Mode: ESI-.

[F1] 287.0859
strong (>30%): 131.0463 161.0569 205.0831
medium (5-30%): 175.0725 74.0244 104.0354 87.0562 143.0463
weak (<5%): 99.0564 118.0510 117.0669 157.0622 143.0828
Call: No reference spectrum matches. No formula scored well. Fragments with one fitting formula: 143.0463 C5H7N2O3-, 104.0354 C3H6NO3-, 87.0562 C3H7N2O-, 74.0244 C2H4NO2-. Retention time: 1039 s.

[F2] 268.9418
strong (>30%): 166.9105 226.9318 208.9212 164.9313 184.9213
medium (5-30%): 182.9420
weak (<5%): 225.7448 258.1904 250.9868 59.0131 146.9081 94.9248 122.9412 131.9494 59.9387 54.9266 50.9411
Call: Likely inorganic or metal-containing ion. Retention time: 2545 s.

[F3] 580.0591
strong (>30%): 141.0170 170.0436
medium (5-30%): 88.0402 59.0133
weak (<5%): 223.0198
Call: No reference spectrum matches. No formula scored well. Fragments with one fitting formula: 88.0402 C3H6NO2-, 59.0133 C2H3O2-. Retention time: 1046 s.

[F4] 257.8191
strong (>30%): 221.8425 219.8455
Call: Likely inorganic or metal-containing ion. Retention time: 2002 s.

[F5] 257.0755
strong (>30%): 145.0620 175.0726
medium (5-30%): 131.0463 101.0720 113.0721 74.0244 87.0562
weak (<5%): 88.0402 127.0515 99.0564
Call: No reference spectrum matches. No formula scored well. Fragments with one fitting formula: 145.0620 C5H9N2O3-, 113.0721 C5H9N2O-, 101.0720 C4H9N2O-, 87.0562 C3H7N2O-, 74.0244 C2H4NO2-. Retention time: 1078 s.

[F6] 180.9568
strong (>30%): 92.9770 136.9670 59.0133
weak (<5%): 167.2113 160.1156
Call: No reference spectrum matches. No formula scored well. Precursor loses CO2 to 136.9670. Retention time: 2624 s.

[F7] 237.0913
strong (>30%): 237.0915 [precursor]
medium (5-30%): 79.9570 59.0133 [C2H3O2-]
weak (<5%): 73.0291 [C3H5O2-] 154.9962 106.9809 [C2H3O3S-] 136.9856
Call: Likely 4-(2-Hydroxyethyl)-1-piperazineethanesulfonic acid, O=S(=O)(O)CCN1CCN(CCO)CC1 (C8H18N2O4S, [M-H]-). Likely class: Diazinanes. Retention time: 1034 s.
Structure candidates for C8H18N2O4S [M-H]-, most likely first: 0.86 4-(2-Hydroxyethyl)-1-piperazineethanesulfonic acid, O=S(=O)(O)CCN1CCN(CCO)CC1; 0.14 something else

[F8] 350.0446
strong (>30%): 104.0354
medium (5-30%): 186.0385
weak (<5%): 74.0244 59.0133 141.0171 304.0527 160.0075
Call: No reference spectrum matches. Tentative formulas, best first: C14H12N3O6S-, score 0.10. Fragments with one fitting formula: 104.0354 C3H6NO3-. Retention time: 1083 s.

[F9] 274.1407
strong (>30%): 145.0984 [C6H13N2O2-] 274.1408 [precursor] 256.1303 [C11H18N3O4-] 128.0354 [C5H6NO3-]
medium (5-30%): 127.0514 [C5H7N2O2-] 213.1245 [C10H17N2O3-] 212.1406 [C10H18N3O2-] 195.1141 [C10H15N2O2-] 230.1509 [C10H20N3O3-] 84.0453 [C4H6NO-] 257.1143 [C11H17N2O5-] 128.0719 [C6H10NO2-]
weak (<5%): 186.1613 [C9H20N3O-] 216.1352 229.1192 144.1144 82.0296 129.0195 228.1356 169.1350 74.0244 211.1089 210.1244 101.0722 102.0561 156.1143 167.1190 146.1018
Call: Likely NC(CCCCNC(=O)CCC(N)C(=O)O)C(=O)O (C11H21N3O5, [M-H]-). Retention time: 1229 s.
Structure candidates for C11H21N3O5 [M-H]-, most likely first: 0.73 NC(CCCCNC(=O)CCC(N)C(=O)O)C(=O)O; 0.06 gamma-Glutamyllysine, NCCCCC(NC(=O)CCC(N)C(=O)O)C(=O)O; 0.21 something else

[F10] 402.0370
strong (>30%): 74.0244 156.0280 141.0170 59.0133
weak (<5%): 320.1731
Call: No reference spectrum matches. No formula scored well. Fragments with one fitting formula: 74.0244 C2H4NO2-, 59.0133 C2H3O2-. Retention time: 1048 s.

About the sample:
Source: Mus musculus
MS platform: Thermo Exactive Plus Orbitrap
Time: 9 h
Method: HILIC, negative mode
Genotype: wild type
Treatment: cystine starvation
Material: bone marrow-derived macrophages
Sample: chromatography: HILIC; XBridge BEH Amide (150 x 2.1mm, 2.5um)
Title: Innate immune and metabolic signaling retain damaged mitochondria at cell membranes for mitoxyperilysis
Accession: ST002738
